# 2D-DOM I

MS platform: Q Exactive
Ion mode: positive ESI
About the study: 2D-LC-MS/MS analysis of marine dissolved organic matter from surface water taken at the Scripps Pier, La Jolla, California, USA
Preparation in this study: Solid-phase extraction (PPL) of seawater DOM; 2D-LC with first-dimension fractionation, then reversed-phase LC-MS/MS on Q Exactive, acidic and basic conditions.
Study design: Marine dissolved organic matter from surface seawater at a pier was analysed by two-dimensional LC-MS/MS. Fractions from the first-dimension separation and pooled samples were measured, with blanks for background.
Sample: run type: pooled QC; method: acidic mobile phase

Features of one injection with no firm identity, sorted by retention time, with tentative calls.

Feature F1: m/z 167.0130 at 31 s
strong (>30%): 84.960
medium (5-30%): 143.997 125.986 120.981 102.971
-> Reads as inorganic or metal-containing ion. Confidence 0.80.

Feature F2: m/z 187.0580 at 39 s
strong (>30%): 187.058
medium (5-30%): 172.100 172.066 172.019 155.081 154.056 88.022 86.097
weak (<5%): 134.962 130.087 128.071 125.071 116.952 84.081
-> Formula: undetermined. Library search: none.

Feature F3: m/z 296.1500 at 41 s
strong (>30%): 296.149 [C15H22NO5+ (precursor)]
medium (5-30%): 250.144 [C14H20NO3+ (loss of CH2O2)] 238.107 [C12H16NO4+ (loss of C3H6O)] 208.133 [C12H18NO2+ (loss of C3H4O3)] 192.102 [C11H14NO2+ (loss of C4H8O3)] 191.107 [C12H15O2+ (loss of C3H7NO3)] 178.086 [C10H12NO2+ (loss of C5H10O3)] 165.091 [C10H13O2+ (loss of C5H9NO3)] 149.096 [C10H13O+ (loss of C5H9NO4)]
weak (<5%): 278.103 224.091 [C11H14NO4+ (loss of C4H8O)] 160.076 [C10H10NO+ (loss of C5H12O4)] 132.081 [C9H10N+ (loss of C6H12O5)] 105.070 [C8H9+ (loss of C7H13NO5)]
-> Likely formula C15H21NO5 ([M+H]+, ion C15H22NO5+). Confidence 0.87.

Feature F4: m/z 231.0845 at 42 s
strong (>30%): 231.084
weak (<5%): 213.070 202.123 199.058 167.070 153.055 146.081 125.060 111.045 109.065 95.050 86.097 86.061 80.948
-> Neutral losses: CH4O to 199.058, CH2O2 + H2O to 167.070. Small ions: 95.050 C6H7O+, 86.061 C4H8NO+. Formula: undetermined. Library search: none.

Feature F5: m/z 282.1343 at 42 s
strong (>30%): 282.134 [C14H20NO5+ (precursor)]
medium (5-30%): 264.123 [C14H18NO4+ (loss of H2O)] 264.087 236.128 [C13H18NO3+ (loss of CH2O2)] 224.092 [C11H14NO4+ (loss of C3H6O)] 197.045 [C9H9O5+ (loss of C5H11N)] 194.118 [C11H16NO2+ (loss of C3H4O3)] 178.087 [C10H12NO2+ (loss of C4H8O3)] 169.049 [C8H9O4+ (loss of C6H11NO)] 151.075 [C9H11O2+ (loss of C5H9NO3)] 149.096 [C10H13O+ (loss of C4H7NO4)] 127.039 [C6H7O3+ (loss of C8H13NO2)]
weak (<5%): 240.122 222.112 [C12H16NO3+ (loss of C2H4O2)]
-> Tentatively CC(=O)CC(C)NC(Cc1ccc(O)c(O)c1)C(=O)O or a related isomer (C14H19NO5, [M+H]+). Confidence 0.69.

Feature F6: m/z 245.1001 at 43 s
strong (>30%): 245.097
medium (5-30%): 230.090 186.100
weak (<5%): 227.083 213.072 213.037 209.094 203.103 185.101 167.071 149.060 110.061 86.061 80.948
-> Small ions: 110.061 C6H8NO+, 86.061 C4H8NO+. Formula: undetermined. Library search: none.

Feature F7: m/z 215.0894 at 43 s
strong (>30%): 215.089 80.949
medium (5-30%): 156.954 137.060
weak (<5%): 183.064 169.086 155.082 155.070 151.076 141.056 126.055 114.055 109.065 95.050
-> Tentative composition C8H16NaO5+. This spectrum alone may not be enough to confirm it.

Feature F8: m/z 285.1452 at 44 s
strong (>30%): 285.145 [C13H21N2O5+ (precursor)]
medium (5-30%): 270.121 [C12H18N2O5+•] 252.111 [C12H16N2O4+•] 239.139 [C12H19N2O3+ (loss of CH2O2)] 239.103 [C11H15N2O4+ (loss of C2H6O)] 225.124 [C11H17N2O3+ (loss of C2H4O2)] 197.092 [C9H13N2O3+ (loss of C4H8O2)] 164.921
weak (<5%): 268.119 [C13H18NO5+ (loss of NH3)] 267.134 [C13H19N2O4+ (loss of H2O)] 253.119 [C12H17N2O4+ (loss of CH4O)] 226.131 224.116 [C11H16N2O3+•] 80.948
-> Composition C13H21N2O5+; not identified further. Class: Carboxylic acids and derivatives. A better scan would help confirm this. Confidence 0.95.

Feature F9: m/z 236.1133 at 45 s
strong (>30%): 159.065 [C7H11O4+ (loss of C2H7NO2)] 144.066 [C6H10NO3+ (loss of C3H8O3)] 138.055 [C7H8NO2+ (loss of C2H10O4)] 126.055 [C6H8NO2+ (loss of C3H10O4)]
medium (5-30%): 218.119 218.082 204.103 204.086 [C8H14NO5+ (loss of CH4O)] 186.076 [C8H12NO4+ (loss of CH6O2)] 168.066 [C8H10NO3+ (loss of CH8O3)] 98.060 [C5H8NO+ (loss of C4H10O5)] 97.029 [C5H5O2+ (loss of C4H13NO4)] 96.045 [C5H6NO+ (loss of C4H12O5)] 84.045 [C4H6NO+ (loss of C5H12O5)]
-> Likely formula C9H17NO6 ([M+H]+, ion C9H18NO6+). Confidence 0.88.

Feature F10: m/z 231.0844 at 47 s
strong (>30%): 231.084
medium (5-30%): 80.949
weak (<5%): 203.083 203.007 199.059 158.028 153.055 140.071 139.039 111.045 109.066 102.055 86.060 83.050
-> Tentative composition C8H16NaO6+. This spectrum alone may not be enough to confirm it.

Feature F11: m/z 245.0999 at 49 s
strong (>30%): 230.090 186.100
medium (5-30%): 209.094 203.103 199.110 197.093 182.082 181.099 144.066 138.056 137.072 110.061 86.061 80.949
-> Small ions: 138.056 C7H8NO2+, 137.072 C7H9N2O+, 110.061 C6H8NO+. Formula: undetermined. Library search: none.

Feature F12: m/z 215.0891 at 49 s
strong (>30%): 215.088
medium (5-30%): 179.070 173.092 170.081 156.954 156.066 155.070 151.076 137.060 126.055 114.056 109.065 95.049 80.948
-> Tentative composition C8H16NaO5+. This spectrum alone may not be enough to confirm it.

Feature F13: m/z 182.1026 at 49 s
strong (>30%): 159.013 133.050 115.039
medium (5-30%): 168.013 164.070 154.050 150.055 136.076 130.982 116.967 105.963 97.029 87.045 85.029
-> Likely formula C6H12O5 ([M+NH4]+, ion C6H16NO5+).

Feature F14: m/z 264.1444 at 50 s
strong (>30%): 246.112 232.117 204.102 182.082 [C9H12NO3+ (loss of C2H10O3)] 144.066 [C6H10NO3+ (loss of C5H12O3)] 138.056 [C7H8NO2+ (loss of C4H14O4)] 128.071 [C6H10NO2+ (loss of C5H12O4)] 126.055 [C6H8NO2+ (loss of C5H14O4)] 112.076 [C6H10NO+ (loss of C5H12O5)] 111.044 [C6H7O2+ (loss of C5H15NO4)] 98.060 [C5H8NO+ (loss of C6H14O5)] 85.029 [C4H5O2+ (loss of C7H17NO4)] 84.045 [C4H6NO+ (loss of C7H16O5)] 83.050 [C5H7O+ (loss of C6H15NO5)]
-> Tentative composition C11H22NO6+. Confidence 0.75.

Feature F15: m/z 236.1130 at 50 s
strong (>30%): 159.065 [C7H11O4+ (loss of C2H7NO2)] 138.055 [C7H8NO2+ (loss of C2H10O4)] 126.055 [C6H8NO2+ (loss of C3H10O4)]
medium (5-30%): 204.086 [C8H14NO5+ (loss of CH4O)] 186.076 [C8H12NO4+ (loss of CH6O2)] 168.066 [C8H10NO3+ (loss of CH8O3)] 144.066 [C6H10NO3+ (loss of C3H8O3)] 98.060 [C5H8NO+ (loss of C4H10O5)] 97.029 [C5H5O2+ (loss of C4H13NO4)] 84.045 [C4H6NO+ (loss of C5H12O5)]
weak (<5%): 218.102 117.055 111.044 96.045 [C5H6NO+ (loss of C4H12O5)]
-> Likely formula C9H17NO6 ([M+H]+, ion C9H18NO6+). Confidence 0.90.

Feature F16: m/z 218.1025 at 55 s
strong (>30%): 138.055 [C7H8NO2+ (loss of C2H8O3)]
medium (5-30%): 218.101 [C9H16NO5+ (precursor)] 168.066 [C8H10NO3+ (loss of CH6O2)] 158.081 [C7H12NO3+ (loss of C2H4O2)] 144.066 [C6H10NO3+ (loss of C3H6O2)] 140.071 [C7H10NO2+ (loss of C2H6O3)] 126.055 [C6H8NO2+ (loss of C3H8O3)] 98.060 [C5H8NO+ (loss of C4H8O4)] 96.045 [C5H6NO+ (loss of C4H10O4)] 84.045 [C4H6NO+ (loss of C5H10O4)]
weak (<5%): 200.092 [C9H14NO4+ (loss of H2O)] 186.076 [C8H12NO4+ (loss of CH4O)] 141.055 [C7H9O3+ (loss of C2H7NO2)] 97.029
-> Tentatively COC1C(CO)OC(O)C(NC(C)=O)C1O or a related isomer (C9H17NO6, [M+H-H2O]+). Class: Organooxygen compounds. Confidence 0.50.
Chance of each structure for C9H17NO6 [M+H-H2O]+: COC1C(CO)OC(O)C(NC(C)=O)C1O: 0.16; COC1C(O)C(CO)OC(O)C1NC(C)=O: 0.16; COCC1OC(O)C(NC(C)=O)C(O)C1O: 0.09; Methyl 2-acetamido-2-deoxy-glucopyranoside, COC1OC(CO)C(O)C(O)C1NC(C)=O: 0.07; other: 0.52

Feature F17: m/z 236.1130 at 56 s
strong (>30%): 144.066 [C6H10NO3+ (loss of C3H8O3)] 138.055 [C7H8NO2+ (loss of C2H10O4)] 126.055 [C6H8NO2+ (loss of C3H10O4)]
medium (5-30%): 204.087 [C8H14NO5+ (loss of CH4O)] 186.076 [C8H12NO4+ (loss of CH6O2)] 168.066 [C8H10NO3+ (loss of CH8O3)] 159.065 [C7H11O4+ (loss of C2H7NO2)] 98.060 [C5H8NO+ (loss of C4H10O5)] 96.045 [C5H6NO+ (loss of C4H12O5)] 84.045 [C4H6NO+ (loss of C5H12O5)]
weak (<5%): 218.102 158.081 99.044 97.029
-> Likely Methyl 2-acetamido-2-deoxy-glucopyranoside, COC1OC(CO)C(O)C(O)C1NC(C)=O or a close isomer (C9H17NO6, [M+H]+). Class: Organooxygen compounds. Confidence 0.77.

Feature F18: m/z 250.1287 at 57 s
strong (>30%): 138.055 [C7H8NO2+ (loss of C3H12O4)]
medium (5-30%): 232.099 218.102 [C9H16NO5+ (loss of CH4O)] 200.092 [C9H14NO4+ (loss of CH6O2)] 168.066 [C8H10NO3+ (loss of C2H10O3)] 158.081 [C7H12NO3+ (loss of C3H8O3)] 140.071 [C7H10NO2+ (loss of C3H10O4)] 126.055 [C6H8NO2+ (loss of C4H12O4)] 98.061 [C5H8NO+ (loss of C5H12O5)] 97.029 [C5H5O2+ (loss of C5H15NO4)] 96.045 [C5H6NO+ (loss of C5H14O5)] 84.045 [C4H6NO+ (loss of C6H14O5)]
weak (<5%): 182.082 [C9H12NO3+ (loss of CH8O3)] 111.045 [C6H7O2+ (loss of C4H13NO4)]
-> Tentatively COC1OC(CO)C(OC)C(O)C1NC(C)=O or a related isomer (C10H19NO6, [M+H]+). Class: Organooxygen compounds. Confidence 0.50.

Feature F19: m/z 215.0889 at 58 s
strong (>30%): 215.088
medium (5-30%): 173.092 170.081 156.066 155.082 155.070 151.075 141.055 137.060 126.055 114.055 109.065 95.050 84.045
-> Small ions: 173.092 C7H13N2O3+, 156.066 C7H10NO3+, 155.082 C7H11N2O2+, 141.055 C7H9O3+. Formula: undetermined. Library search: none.

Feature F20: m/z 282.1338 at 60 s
strong (>30%): 282.134 [C14H20NO5+ (precursor)]
medium (5-30%): 265.119 264.120 264.084 236.128 [C13H18NO3+ (loss of CH2O2)] 224.092 [C11H14NO4+ (loss of C3H6O)] 197.081 [C10H13O4+ (loss of C4H7NO)] 197.045 [C9H9O5+ (loss of C5H11N)] 194.118 [C11H16NO2+ (loss of C3H4O3)] 178.086 [C10H12NO2+ (loss of C4H8O3)] 169.050 [C8H9O4+ (loss of C6H11NO)] 151.075 [C9H11O2+ (loss of C5H9NO3)] 127.039 [C6H7O3+ (loss of C8H13NO2)]
weak (<5%): 97.029 [C5H5O2+ (loss of C9H15NO3)]
-> Tentatively CC(=O)CC(C)NC(Cc1ccc(O)c(O)c1)C(=O)O or a related isomer (C14H19NO5, [M+H]+). Confidence 0.68.

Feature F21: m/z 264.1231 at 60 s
strong (>30%): 264.124 [C14H18NO4+ (precursor)]
medium (5-30%): 246.112 232.117 214.108 [C10H16NO4+ (loss of C4H2)] 144.065 [C6H10NO3+ (loss of C8H8O)] 128.071 [C6H10NO2+ (loss of C8H8O2)] 126.055 [C6H8NO2+ (loss of C8H10O2)] 111.044 [C6H7O2+ (loss of C8H11NO2)] 104.071 [C4H10NO2+ (loss of C10H8O2)]
weak (<5%): 140.071 [C7H10NO2+ (loss of C7H8O2)] 138.055 [C7H8NO2+ (loss of C7H10O2)] 97.029 [C5H5O2+ (loss of C9H13NO2)] 85.029 [C4H5O2+ (loss of C10H13NO2)] 84.045 [C4H6NO+ (loss of C10H12O3)]
-> Composition C14H18NO4+; not identified further. Confidence 1.00.

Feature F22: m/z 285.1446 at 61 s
strong (>30%): 285.145 [C13H21N2O5+ (precursor)]
medium (5-30%): 270.121 [C12H18N2O5+•] 252.110 [C12H16N2O4+•] 239.138 239.103 [C11H15N2O4+ (loss of C2H6O)] 225.124 [C11H17N2O3+ (piece *N=C1CC(O)(CO)CC(NC=CC)=C1OC)] 197.092 [C9H13N2O3+ (loss of C4H8O2)]
weak (<5%): 268.119 [C13H18NO5+ (loss of NH3)] 267.134 [C13H19N2O4+ (loss of H2O)] 267.098 226.131 224.115 [C11H16N2O3+•] 138.055 [C7H8NO2+ (loss of C6H13NO3)] 124.076 [C7H10NO+ (loss of C6H11NO4)]
-> [M+H]+ of C13H20N2O5, probably Palythene, CC=CNC1=C(OC)C(=NCC(=O)O)CC(O)(CO)C1. Class: Carboxylic acids and derivatives. Confidence 0.72.
Chance of each structure for C13H20N2O5 [M+H]+: Palythene, CC=CNC1=C(OC)C(=NCC(=O)O)CC(O)(CO)C1: 0.72; other: 0.28

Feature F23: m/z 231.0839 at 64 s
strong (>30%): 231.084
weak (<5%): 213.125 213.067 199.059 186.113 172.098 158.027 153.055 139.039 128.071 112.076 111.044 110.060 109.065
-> Tentative composition C8H16NaO6+. Another ion of the same compound would help confirm this.

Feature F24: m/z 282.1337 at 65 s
strong (>30%): 282.134 [C14H20NO5+ (precursor)]
medium (5-30%): 265.119 264.123 [C14H18NO4+ (loss of H2O)] 264.084 236.128 [C13H18NO3+ (loss of CH2O2)] 224.093 [C11H14NO4+ (loss of C3H6O)] 197.045 [C9H9O5+ (loss of C5H11N)] 194.118 [C11H16NO2+ (loss of C3H4O3)] 178.086 [C10H12NO2+ (loss of C4H8O3)] 169.050 [C8H9O4+ (loss of C6H11NO)] 151.076 [C9H11O2+ (loss of C5H9NO3)] 149.096 [C10H13O+ (loss of C4H7NO4)] 127.039 [C6H7O3+ (loss of C8H13NO2)]
weak (<5%): 237.124
-> Tentatively CC(=O)CC(C)NC(Cc1ccc(O)c(O)c1)C(=O)O or a related isomer (C14H19NO5, [M+H]+). Confidence 0.68.

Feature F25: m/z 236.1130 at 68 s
strong (>30%): 159.065 [C7H11O4+ (loss of C2H7NO2)]
medium (5-30%): 218.118 218.081 204.086 [C8H14NO5+ (loss of CH4O)] 190.086 186.077 [C8H12NO4+ (loss of CH6O2)] 176.107 126.055
weak (<5%): 192.102 190.123 168.065 141.055 138.055 111.044 [C6H7O2+ (loss of C3H11NO4)]
-> [M+NH4]+ of C9H14O6, probably triacetin, CC(=O)OCC(COC(C)=O)OC(C)=O. Confidence 0.77.
Chance of each structure for C9H14O6 [M+NH4]+: triacetin, CC(=O)OCC(COC(C)=O)OC(C)=O: 0.77; 1,1-diacetyloxypropan-2-yl acetate, CC(=O)OC(C)C(OC(C)=O)OC(C)=O: 0.04; other: 0.19

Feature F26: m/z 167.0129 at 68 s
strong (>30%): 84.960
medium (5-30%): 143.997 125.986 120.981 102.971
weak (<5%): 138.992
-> Reads as inorganic or metal-containing ion. Confidence 0.80.

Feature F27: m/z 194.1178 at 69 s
strong (>30%): 194.117 [C11H16NO2+ (precursor)] 135.044 [C8H7O2+ (loss of C3H9N)]
medium (5-30%): 176.070
weak (<5%): 176.106 [C11H14NO+ (loss of H2O)] 166.086 [C9H12NO2+ (loss of C2H4)] 150.091 [C9H12NO+ (loss of C2H4O)] 148.112 [C10H14N+ (loss of CH2O2)] 148.075 [C9H10NO+ (loss of C2H6O)] 145.049 127.039 124.051 107.050 [C7H7O+ (loss of C4H9NO)] 91.055 [C7H7+ (loss of C4H9NO2)] 85.029 [C4H5O2+ (loss of C7H11N)]
-> Likely formula C11H15NO2 ([M+H]+, ion C11H16NO2+). Confidence 0.82.
Chance of each structure for C11H15NO2 [M+H]+: 2-phenyl-2-(propylamino)acetic acid, CCCNC(C(=O)O)c1ccccc1: 0.13; 2-phenyl-2-(trimethylazaniumyl)acetate, C[N+](C)(C)C(C(=O)[O-])c1ccccc1: 0.07; other: 0.80

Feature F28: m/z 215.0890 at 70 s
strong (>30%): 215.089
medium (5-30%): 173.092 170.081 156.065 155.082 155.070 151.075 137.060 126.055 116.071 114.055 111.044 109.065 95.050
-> Likely formula C8H16O5 ([M+Na]+, ion C8H16NaO5+).

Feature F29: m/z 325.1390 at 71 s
strong (>30%): 325.141 [C15H21N2O6+ (precursor)] 307.129 [C15H19N2O5+ (loss of H2O)]
medium (5-30%): 308.111 307.092 293.115 [C14H17N2O5+ (loss of CH4O)] 289.117 289.082 280.120 279.134 [C14H19N2O4+ (loss of CH2O2)] 279.099 [C13H15N2O5+ (loss of C2H6O)] 261.125 190.086 [C11H12NO2+ (loss of C4H9NO4)]
weak (<5%): 251.104 [C12H15N2O4+ (loss of C3H6O2)] 124.076 [C7H10NO+]
-> Likely formula C15H20N2O6 ([M+H]+, ion C15H21N2O6+). Confidence 0.73.
